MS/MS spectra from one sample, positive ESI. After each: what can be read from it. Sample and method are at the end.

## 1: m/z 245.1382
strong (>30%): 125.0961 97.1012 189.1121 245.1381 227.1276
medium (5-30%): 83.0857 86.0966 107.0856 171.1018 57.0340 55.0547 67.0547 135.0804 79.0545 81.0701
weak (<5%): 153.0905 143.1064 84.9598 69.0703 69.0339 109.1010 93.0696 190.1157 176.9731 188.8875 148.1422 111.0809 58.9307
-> Losses from the precursor: H2O to 227.1276, C6H10O5 to 83.0857. Fragments with one fitting formula: 171.1018 C9H15O3+, 125.0961 C8H13O+, 107.0856 C8H11+, 97.1012 C7H13+, 86.0966 C5H12N+, 83.0857 C6H11+, 81.0701 C6H9+, 79.0545 C6H7+, 67.0547 C5H7+, 57.0340 C3H5O+, 55.0547 C4H7+. Often a marker: 86.0966 (leucine or isoleucine immonium); isomers are possible. Eluted at 3.1 min.

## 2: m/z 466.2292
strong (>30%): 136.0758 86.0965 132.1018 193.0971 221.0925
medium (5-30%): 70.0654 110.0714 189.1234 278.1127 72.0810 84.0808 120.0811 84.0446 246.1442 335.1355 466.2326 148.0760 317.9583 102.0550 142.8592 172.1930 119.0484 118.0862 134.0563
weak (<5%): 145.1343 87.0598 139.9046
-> Tentatively CC(C)CC(NC(=O)CNC(=O)CNC(=O)CNC(=O)C(N)Cc1ccc(O)cc1)C(=O)O or a related isomer (C21H31N5O7, [M+H]+). Eluted at 2.2 min.
Possible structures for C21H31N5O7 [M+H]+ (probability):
  CC(C)CC(NC(=O)CNC(=O)CNC(=O)CNC(=O)C(N)Cc1ccc(O)cc1)C(=O)O 35%
  other 65%
Peak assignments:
  466.2326 = precursor
  335.1355 = C15H19N4O5+
  278.1127 = C13H16N3O4+
  246.1442 = C10H20N3O4+
  221.0925 = C11H13N2O3+
  193.0971 = C10H13N2O2+
  189.1234 = C8H17N2O3+
  148.0760 = C9H10NO+
  145.1343 = C7H17N2O+
  136.0758 = C8H10NO+
  134.0563 = C3H8N3O3+
  132.1018 = C6H14NO2+
  120.0811 = C8H10N+
  119.0484 = C8H7O+
  118.0862 = C5H12NO2+
  110.0714 = C5H8N3+
  102.0550 = C4H8NO2+
  86.0965 = C5H12N+
  84.0808 = C5H10N+
  84.0446 = C4H6NO+
  72.0810 = C4H10N+
  70.0654 = C4H8N+

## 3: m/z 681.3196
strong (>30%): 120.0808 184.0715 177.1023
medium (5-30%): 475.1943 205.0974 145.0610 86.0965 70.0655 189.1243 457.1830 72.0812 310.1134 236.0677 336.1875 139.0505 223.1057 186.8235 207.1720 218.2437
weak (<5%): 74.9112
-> Fragments with one fitting formula: 145.0610 C5H9N2O3+, 139.0505 C6H7N2O2+, 120.0808 C8H10N+, 86.0965 C5H12N+, 72.0812 C4H10N+, 70.0655 C4H8N+. Often a marker: 120.0808 (phenylalanine immonium); isomers are possible. Eluted at 3.0 min.

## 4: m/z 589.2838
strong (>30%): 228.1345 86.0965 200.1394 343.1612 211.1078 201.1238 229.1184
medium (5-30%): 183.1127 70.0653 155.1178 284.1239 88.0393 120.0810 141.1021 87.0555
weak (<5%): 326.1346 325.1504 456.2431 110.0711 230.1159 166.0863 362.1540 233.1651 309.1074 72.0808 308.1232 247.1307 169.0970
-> Fragments with one fitting formula: 155.1178 C8H15N2O+, 141.1021 C7H13N2O+, 120.0810 C8H10N+, 88.0393 C3H6NO2+, 87.0555 C3H7N2O+, 86.0965 C5H12N+, 70.0653 C4H8N+. Often a marker: 86.0965 (leucine or isoleucine immonium), 70.0653 (proline immonium); isomers are possible. Eluted at 2.6 min.

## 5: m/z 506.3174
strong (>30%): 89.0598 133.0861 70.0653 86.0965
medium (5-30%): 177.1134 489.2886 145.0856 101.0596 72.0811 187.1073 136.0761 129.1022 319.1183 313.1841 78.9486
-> Best ion formula, uncertain: C21H48NO12+. Eluted at 2.7 min.
Peak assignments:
  489.2886 = C21H45O12+ (NH3 lost)
  145.0856 = C7H13O3+
  133.0861 = C6H13O3+
  101.0596 = C5H9O2+
  89.0598 = C4H9O2+

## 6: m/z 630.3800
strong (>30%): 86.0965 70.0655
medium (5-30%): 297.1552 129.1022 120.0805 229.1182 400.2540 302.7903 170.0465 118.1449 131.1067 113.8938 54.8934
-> Fragments with one fitting formula: 131.1067 C7H15O2+, 129.1022 C6H13N2O+, 120.0805 C8H10N+, 86.0965 C5H12N+, 70.0655 C4H8N+. Often a marker: 86.0965 (leucine or isoleucine immonium), 70.0655 (proline immonium); isomers are possible. Eluted at 3.0 min.

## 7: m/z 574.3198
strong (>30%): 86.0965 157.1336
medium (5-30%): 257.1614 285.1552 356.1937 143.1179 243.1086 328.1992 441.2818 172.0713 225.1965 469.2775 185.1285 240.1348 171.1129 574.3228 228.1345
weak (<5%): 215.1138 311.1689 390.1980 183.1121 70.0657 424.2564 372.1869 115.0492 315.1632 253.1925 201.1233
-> Likely formula C24H43N7O9 ([M+H]+, ion C24H44N7O9+). Eluted at 2.2 min.
Peak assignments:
  574.3228 = precursor
  469.2775 = C21H37N6O6+
  356.1937 = C15H26N5O5+
  257.1614 = C11H21N4O3+
  240.1348 = C11H18N3O3+
  228.1345 = C10H18N3O3+
  225.1965 = C13H25N2O+
  185.1285 = C9H17N2O2+
  172.0713 = C6H10N3O3+
  171.1129 = C8H15N2O2+
  157.1336 = C8H17N2O+
  143.1179 = C7H15N2O+
  86.0965 = C5H12N+

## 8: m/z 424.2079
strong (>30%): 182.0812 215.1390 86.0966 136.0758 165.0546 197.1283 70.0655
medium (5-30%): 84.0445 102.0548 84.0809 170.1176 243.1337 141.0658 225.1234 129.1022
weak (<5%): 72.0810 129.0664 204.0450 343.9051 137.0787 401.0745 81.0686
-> Tentatively Glu-Leu-Tyr, CC(C)CC(NC(=O)C(N)CCC(=O)O)C(=O)NC(Cc1ccc(O)cc1)C(=O)O or a related isomer (C20H29N3O7, [M+H]+). Eluted at 2.2 min.
Possible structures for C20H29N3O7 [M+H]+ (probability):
  Glu-Leu-Tyr, CC(C)CC(NC(=O)C(N)CCC(=O)O)C(=O)NC(Cc1ccc(O)cc1)C(=O)O 7%
  Leu-Glu-Tyr, CC(C)CC(N)C(=O)NC(CCC(=O)O)C(=O)NC(Cc1ccc(O)cc1)C(=O)O 5%
  Glu-Ile-Tyr, CCC(C)C(NC(=O)C(N)CCC(=O)O)C(=O)NC(Cc1ccc(O)cc1)C(=O)O 4%
  Ile-Glu-Tyr, CCC(C)C(N)C(=O)NC(CCC(=O)O)C(=O)NC(Cc1ccc(O)cc1)C(=O)O 3%
  other 81%
Peak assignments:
  243.1337 = C11H19N2O4+
  225.1234 = C11H17N2O3+
  215.1390 = C10H19N2O3+
  197.1283 = C10H17N2O2+
  182.0812 = C9H12NO3+
  170.1176 = C9H16NO2+
  165.0546 = C9H9O3+
  141.0658 = C6H9N2O2+
  136.0758 = C8H10NO+
  129.1022 = C6H13N2O+
  129.0664 = C5H9N2O2+
  102.0548 = C4H8NO2+
  86.0966 = C5H12N+
  84.0809 = C5H10N+
  84.0445 = C4H6NO+
  72.0810 = C4H10N+
  70.0655 = C4H8N+

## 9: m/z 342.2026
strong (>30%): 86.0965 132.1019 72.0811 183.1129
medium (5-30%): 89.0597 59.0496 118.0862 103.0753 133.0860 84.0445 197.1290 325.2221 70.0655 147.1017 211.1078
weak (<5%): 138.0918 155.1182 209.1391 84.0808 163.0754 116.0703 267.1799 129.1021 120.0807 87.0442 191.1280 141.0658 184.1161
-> Likely formula C16H27N3O5 ([M+H]+, ion C16H28N3O5+). Eluted at 2.8 min.
Possible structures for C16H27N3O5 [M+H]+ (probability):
  CC(C)CC(NC(=O)C(NC(=O)C1CCC(=O)N1)C(C)C)C(=O)O (in silico) 9%
  CCC(C)C(NC(=O)C(NC(=O)C1CCC(=O)N1)C(C)C)C(=O)O (in silico) 4%
  other 87%
Peak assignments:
  211.1078 = C10H15N2O3+
  197.1290 = C10H17N2O2+
  183.1129 = C9H15N2O2+
  147.1017 = C7H15O3+
  133.0860 = C6H13O3+
  132.1019 = C6H14NO2+
  118.0862 = C5H12NO2+
  103.0753 = C5H11O2+
  89.0597 = C4H9O2+
  86.0965 = C5H12N+
  84.0445 = C4H6NO+
  72.0811 = C4H10N+
  70.0655 = C4H8N+
  59.0496 = C3H7O+

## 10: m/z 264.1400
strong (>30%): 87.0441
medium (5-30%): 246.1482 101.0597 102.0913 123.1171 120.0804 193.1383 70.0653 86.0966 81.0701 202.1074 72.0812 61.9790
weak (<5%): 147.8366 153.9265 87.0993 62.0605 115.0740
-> Fragments with one fitting formula: 123.1171 C9H15+, 120.0804 C8H10N+, 102.0913 C5H12NO+, 86.0966 C5H12N+, 81.0701 C6H9+, 72.0812 C4H10N+, 70.0653 C4H8N+. Eluted at 2.9 min.

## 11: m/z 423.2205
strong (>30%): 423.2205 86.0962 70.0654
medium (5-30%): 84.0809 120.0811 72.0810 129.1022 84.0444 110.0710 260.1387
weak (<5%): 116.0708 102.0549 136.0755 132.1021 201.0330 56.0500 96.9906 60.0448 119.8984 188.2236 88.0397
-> Fragments with one fitting formula: 132.1021 C6H14NO2+, 129.1022 C6H13N2O+, 120.0811 C8H10N+, 116.0708 C5H10NO2+, 110.0710 C5H8N3+, 102.0549 C4H8NO2+, 88.0397 C3H6NO2+, 86.0962 C5H12N+, 84.0809 C5H10N+, 84.0444 C4H6NO+, 72.0810 C4H10N+, 70.0654 C4H8N+, 60.0448 C2H6NO+, 56.0500 C3H6N+. Often a marker: 120.0811 (phenylalanine immonium), 110.0710 (histidine immonium), 86.0962 (leucine or isoleucine immonium); isomers are possible. Eluted at 2.3 min.

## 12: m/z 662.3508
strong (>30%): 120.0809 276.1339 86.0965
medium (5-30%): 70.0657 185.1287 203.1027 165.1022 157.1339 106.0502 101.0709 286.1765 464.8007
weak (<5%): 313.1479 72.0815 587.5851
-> Fragments with one fitting formula: 165.1022 C9H13N2O+, 157.1339 C8H17N2O+, 120.0809 C8H10N+, 106.0502 C3H8NO3+, 101.0709 C4H9N2O+, 86.0965 C5H12N+, 70.0657 C4H8N+. Often a marker: 120.0809 (phenylalanine immonium), 86.0965 (leucine or isoleucine immonium), 70.0657 (proline immonium); isomers are possible. Eluted at 2.8 min.

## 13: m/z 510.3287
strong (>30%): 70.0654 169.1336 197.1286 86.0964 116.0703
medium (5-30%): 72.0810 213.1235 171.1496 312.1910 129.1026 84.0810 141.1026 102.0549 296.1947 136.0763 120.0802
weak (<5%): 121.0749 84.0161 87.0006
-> Likely CC(C)C(N)C(=O)NC(C(=O)N1CCCC1C(=O)NC(C(=O)N1CCCC1C(=O)O)C(C)C)C(C)C or a close isomer (C25H43N5O6, [M+H]+). Class: Polypeptides. Eluted at 2.7 min.
Possible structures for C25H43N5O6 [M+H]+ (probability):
  CC(C)C(N)C(=O)NC(C(=O)N1CCCC1C(=O)NC(C(=O)N1CCCC1C(=O)O)C(C)C)C(C)C 71%
  other 29%
Peak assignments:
  312.1910 = C15H26N3O4+
  213.1235 = C10H17N2O3+
  197.1286 = C10H17N2O2+
  171.1496 = C9H19N2O+
  169.1336 = C9H17N2O+
  141.1026 = C7H13N2O+
  136.0763 = C8H10NO+
  129.1026 = C6H13N2O+
  120.0802 = C8H10N+
  116.0703 = C5H10NO2+
  102.0549 = C4H8NO2+
  86.0964 = C5H12N+
  84.0810 = C5H10N+
  72.0810 = C4H10N+
  70.0654 = C4H8N+

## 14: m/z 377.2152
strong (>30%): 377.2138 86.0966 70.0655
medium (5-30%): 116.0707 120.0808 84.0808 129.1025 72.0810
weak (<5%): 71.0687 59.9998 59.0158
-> Ranked ion formulas (unconfirmed): C14H29N6O6+, score 0.16. Fragments with one fitting formula: 129.1025 C6H13N2O+, 120.0808 C8H10N+, 116.0707 C5H10NO2+, 86.0966 C5H12N+, 84.0808 C5H10N+, 72.0810 C4H10N+, 70.0655 C4H8N+. Often a marker: 120.0808 (phenylalanine immonium), 86.0966 (leucine or isoleucine immonium), 70.0655 (proline immonium); isomers are possible. Eluted at 2.8 min.

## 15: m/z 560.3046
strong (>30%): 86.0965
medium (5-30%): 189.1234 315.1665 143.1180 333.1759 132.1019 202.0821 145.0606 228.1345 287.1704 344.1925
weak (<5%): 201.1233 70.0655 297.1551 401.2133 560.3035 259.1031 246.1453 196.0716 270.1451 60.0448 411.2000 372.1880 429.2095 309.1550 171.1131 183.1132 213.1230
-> Best ion formula, uncertain: C23H42N7O9+. The call may need more than this one scan. Eluted at 2.6 min.
Peak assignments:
  560.3035 = precursor
  401.2133 = C16H29N6O6+
  333.1759 = C13H25N4O6+
  228.1345 = C10H18N3O3+
  202.0821 = C7H12N3O4+
  201.1233 = C9H17N2O3+
  189.1234 = C8H17N2O3+
  145.0606 = C5H9N2O3+
  143.1180 = C7H15N2O+
  132.1019 = C6H14NO2+
  86.0965 = C5H12N+
  70.0655 = C4H8N+

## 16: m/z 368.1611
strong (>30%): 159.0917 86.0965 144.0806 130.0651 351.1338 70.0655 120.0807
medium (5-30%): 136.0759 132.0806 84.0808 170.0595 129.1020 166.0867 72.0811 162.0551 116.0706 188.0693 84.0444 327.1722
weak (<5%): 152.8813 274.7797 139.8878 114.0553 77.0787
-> Likely Tryptophyltyrosine, NC(Cc1c[nH]c2ccccc12)C(=O)NC(Cc1ccc(O)cc1)C(=O)O or a close isomer (C20H21N3O4, [M+H]+). Class: Carboxylic acids and derivatives. Eluted at 2.5 min.
Possible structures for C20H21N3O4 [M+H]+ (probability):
  Tryptophyltyrosine, NC(Cc1c[nH]c2ccccc12)C(=O)NC(Cc1ccc(O)cc1)C(=O)O 72%
  other 28%
Peak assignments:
  351.1338 = C20H19N2O4+ (NH3 lost)
  170.0595 = C11H8NO+
  166.0867 = C9H12NO2+
  162.0551 = C9H8NO2+
  159.0917 = C10H11N2+
  144.0806 = C10H10N+
  136.0759 = C8H10NO+
  132.0806 = C9H10N+
  130.0651 = C9H8N+
  129.1020 = C6H13N2O+
  120.0807 = C8H10N+
  116.0706 = C5H10NO2+
  114.0553 = C5H8NO2+
  86.0965 = C5H12N+
  84.0808 = C5H10N+
  84.0444 = C4H6NO+
  72.0811 = C4H10N+
  70.0655 = C4H8N+

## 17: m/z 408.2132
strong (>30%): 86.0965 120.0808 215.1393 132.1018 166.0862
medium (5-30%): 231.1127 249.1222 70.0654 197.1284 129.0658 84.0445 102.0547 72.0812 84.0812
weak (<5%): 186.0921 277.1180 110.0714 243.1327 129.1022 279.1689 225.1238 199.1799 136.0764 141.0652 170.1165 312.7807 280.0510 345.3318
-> Tentatively Glu-Ile-Phe, CCC(C)C(NC(=O)C(N)CCC(=O)O)C(=O)NC(Cc1ccccc1)C(=O)O or a related isomer (C20H29N3O6, [M+H]+). Class: Polypeptides. Eluted at 2.8 min.
Possible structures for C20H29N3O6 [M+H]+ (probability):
  Glu-Phe-Ile, CCC(C)C(NC(=O)C(Cc1ccccc1)NC(=O)C(N)CCC(=O)O)C(=O)O 10%
  Glu-Ile-Phe, CCC(C)C(NC(=O)C(N)CCC(=O)O)C(=O)NC(Cc1ccccc1)C(=O)O 7%
  other 83%
Peak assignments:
  277.1180 = C14H17N2O4+
  231.1127 = C13H15N2O2+
  215.1393 = C10H19N2O3+
  197.1284 = C10H17N2O2+
  186.0921 = C12H12NO+
  166.0862 = C9H12NO2+
  132.1018 = C6H14NO2+
  129.0658 = C5H9N2O2+
  120.0808 = C8H10N+
  102.0547 = C4H8NO2+
  86.0965 = C5H12N+
  84.0812 = C5H10N+
  84.0445 = C4H6NO+
  72.0812 = C4H10N+
  70.0654 = C4H8N+

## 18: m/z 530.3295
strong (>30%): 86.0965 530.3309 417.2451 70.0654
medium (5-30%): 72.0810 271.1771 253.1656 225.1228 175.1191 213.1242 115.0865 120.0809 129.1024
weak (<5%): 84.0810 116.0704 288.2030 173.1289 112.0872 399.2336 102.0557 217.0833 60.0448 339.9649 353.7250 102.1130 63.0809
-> Likely formula C23H43N7O7 ([M+H]+, ion C23H44N7O7+). A better scan would help confirm this. Eluted at 3.1 min.
Peak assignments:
  530.3309 = precursor
  417.2451 = C17H33N6O6+
  399.2336 = C17H31N6O5+
  288.2030 = C12H26N5O3+
  271.1771 = C12H23N4O3+
  225.1228 = C11H17N2O3+
  213.1242 = C10H17N2O3+
  175.1191 = C6H15N4O2+
  173.1289 = C8H17N2O2+
  129.1024 = C6H13N2O+
  120.0809 = C8H10N+
  116.0704 = C5H10NO2+
  115.0865 = C5H11N2O+
  112.0872 = C5H10N3+
  86.0965 = C5H12N+
  84.0810 = C5H10N+
  72.0810 = C4H10N+
  70.0654 = C4H8N+

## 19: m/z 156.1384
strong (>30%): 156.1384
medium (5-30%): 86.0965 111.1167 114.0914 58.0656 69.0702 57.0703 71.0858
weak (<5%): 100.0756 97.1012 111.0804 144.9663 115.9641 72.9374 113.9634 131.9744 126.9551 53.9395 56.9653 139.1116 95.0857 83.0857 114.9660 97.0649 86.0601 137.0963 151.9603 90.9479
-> Likely the lipid FA 9:1 amide (C9H17NO, [M+H]+). Eluted at 2.3 min.
Peak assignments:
  156.1384 = precursor
  139.1116 = C9H15O+ (NH3 lost)
  114.0914 = C6H12NO+ (C3H6 lost)
  111.1167 = C8H15+ (CH3NO lost)
  111.0804 = C7H11O+ (C2H7N lost)
  100.0756 = C5H10NO+ (C4H8 lost)
  97.1012 = C7H13+ (C2H5NO lost)
  97.0649 = C6H9O+ (C3H9N lost)
  95.0857 = C7H11+ (C2H7NO lost)
  86.0965 = C5H12N+ (C4H6O lost)
  86.0601 = C4H8NO+ (C5H10 lost)
  83.0857 = C6H11+ (C3H7NO lost)
  71.0858 = C5H11+ (C4H7NO lost)
  69.0702 = C5H9+ (C4H9NO lost)
  58.0656 = C3H8N+ (C6H10O lost)
  57.0703 = C4H9+ (C5H9NO lost)

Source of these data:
Sample origin: Homo sapiens
Acquired on: Q Exactive
Preparation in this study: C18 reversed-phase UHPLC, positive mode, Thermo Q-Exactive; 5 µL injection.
Time: waking
Method: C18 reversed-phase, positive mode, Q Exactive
Project: SEED - - part 1 Jan 2018
Repository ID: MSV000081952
